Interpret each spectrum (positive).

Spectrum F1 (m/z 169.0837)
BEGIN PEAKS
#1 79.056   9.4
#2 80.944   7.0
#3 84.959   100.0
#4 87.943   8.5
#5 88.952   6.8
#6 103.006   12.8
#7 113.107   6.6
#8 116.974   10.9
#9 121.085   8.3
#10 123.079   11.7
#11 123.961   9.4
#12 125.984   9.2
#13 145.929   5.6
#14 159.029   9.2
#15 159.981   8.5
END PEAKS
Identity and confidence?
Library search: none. Formula: undetermined. Losses from the precursor: CH2O2 to 123.079. Low-mass fragments fit 121.085 C5H13O3+. Elutes at 2.6 min.

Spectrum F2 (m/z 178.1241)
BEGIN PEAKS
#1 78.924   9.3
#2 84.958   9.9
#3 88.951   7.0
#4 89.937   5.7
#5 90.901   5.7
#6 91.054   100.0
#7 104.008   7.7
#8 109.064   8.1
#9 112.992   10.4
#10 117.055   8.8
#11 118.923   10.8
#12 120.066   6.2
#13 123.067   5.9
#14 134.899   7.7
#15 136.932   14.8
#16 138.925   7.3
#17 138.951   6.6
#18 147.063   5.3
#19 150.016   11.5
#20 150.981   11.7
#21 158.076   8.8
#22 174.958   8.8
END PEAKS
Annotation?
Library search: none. Formula: undetermined. Elutes at 2.3 min.

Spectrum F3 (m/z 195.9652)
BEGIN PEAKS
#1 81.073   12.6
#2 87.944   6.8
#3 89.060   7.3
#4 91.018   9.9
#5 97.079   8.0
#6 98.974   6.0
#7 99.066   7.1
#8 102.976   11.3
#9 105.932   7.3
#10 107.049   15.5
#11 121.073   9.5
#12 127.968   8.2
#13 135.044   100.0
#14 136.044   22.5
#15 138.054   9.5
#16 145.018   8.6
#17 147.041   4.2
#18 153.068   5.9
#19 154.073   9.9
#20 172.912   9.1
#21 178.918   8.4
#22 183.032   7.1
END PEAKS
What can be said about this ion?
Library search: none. Formula: undetermined. Elutes at 1.4 min.

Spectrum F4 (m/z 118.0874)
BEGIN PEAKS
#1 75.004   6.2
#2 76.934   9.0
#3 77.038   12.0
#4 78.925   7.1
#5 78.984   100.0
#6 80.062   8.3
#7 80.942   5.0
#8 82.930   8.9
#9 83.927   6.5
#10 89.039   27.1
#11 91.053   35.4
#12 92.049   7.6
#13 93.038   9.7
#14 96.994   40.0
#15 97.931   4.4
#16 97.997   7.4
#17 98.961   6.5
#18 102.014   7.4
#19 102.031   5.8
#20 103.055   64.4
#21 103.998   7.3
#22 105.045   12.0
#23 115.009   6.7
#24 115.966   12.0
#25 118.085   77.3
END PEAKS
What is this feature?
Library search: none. Formula: undetermined. Elutes at 1.2 min.

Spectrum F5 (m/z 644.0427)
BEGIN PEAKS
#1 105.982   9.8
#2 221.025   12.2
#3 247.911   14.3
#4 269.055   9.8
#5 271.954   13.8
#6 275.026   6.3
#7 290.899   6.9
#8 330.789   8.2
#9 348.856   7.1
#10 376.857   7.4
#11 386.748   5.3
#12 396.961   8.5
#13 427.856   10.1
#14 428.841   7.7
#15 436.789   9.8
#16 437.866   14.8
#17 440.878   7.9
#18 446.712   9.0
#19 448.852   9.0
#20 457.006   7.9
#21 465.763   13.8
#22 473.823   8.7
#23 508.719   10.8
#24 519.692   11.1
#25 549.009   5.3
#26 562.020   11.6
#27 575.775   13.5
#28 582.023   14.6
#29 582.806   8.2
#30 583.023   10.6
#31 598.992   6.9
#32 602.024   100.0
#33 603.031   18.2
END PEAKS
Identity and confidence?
Likely inorganic or metal-containing ion. Elutes at 1.5 min.

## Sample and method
Instrument: maXis
Sample: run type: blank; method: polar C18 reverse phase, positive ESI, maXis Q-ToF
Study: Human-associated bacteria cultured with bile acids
